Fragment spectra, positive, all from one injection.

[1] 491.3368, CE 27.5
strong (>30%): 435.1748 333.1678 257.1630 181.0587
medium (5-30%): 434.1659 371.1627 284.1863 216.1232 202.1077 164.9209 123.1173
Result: Ion formula probably C28H44N4NaO2+. This scan alone may not settle the call. The spectrum may be mixed. Eluted at 1.0 min.

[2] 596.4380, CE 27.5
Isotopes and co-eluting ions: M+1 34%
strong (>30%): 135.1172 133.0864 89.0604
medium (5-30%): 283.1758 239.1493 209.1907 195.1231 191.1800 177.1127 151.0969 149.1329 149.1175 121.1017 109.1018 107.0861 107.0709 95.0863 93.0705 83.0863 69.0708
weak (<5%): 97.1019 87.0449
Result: Assigned ions: 135.1172 C10H15+, 133.0864 C6H13O3+, 89.0604 C4H9O2+. Ion formula probably C30H62NO10+. (p = 0.52). Eluted at 1.0 min.

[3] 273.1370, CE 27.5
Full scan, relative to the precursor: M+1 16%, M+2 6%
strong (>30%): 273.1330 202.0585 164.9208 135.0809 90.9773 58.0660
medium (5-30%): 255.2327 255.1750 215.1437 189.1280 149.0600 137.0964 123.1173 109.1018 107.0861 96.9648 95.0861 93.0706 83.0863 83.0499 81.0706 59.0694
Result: Fragments with one fitting formula: 135.0809 C9H11O+, 123.1173 C9H15+, 109.1018 C8H13+, 107.0861 C8H11+, 95.0861 C7H11+, 93.0706 C7H9+, 83.0499 C5H7O+, 81.0706 C6H9+. Formula: undetermined. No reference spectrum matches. Eluted at 1.0 min.

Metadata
Organism: Homo sapiens
Mass spectrometer: Thermo Q Exactive Orbitrap
Preparation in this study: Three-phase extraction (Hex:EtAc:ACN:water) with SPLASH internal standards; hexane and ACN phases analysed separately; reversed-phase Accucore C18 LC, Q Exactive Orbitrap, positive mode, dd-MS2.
This injection: extract: acetonitrile phase (polar lipids); clinical group: healthy; material: adipose tissue; chromatography: Reversed phase; Thermo Accucore C18 (150 x 2.1mm,2.6um); sample source: Abdominal WAT
Dataset: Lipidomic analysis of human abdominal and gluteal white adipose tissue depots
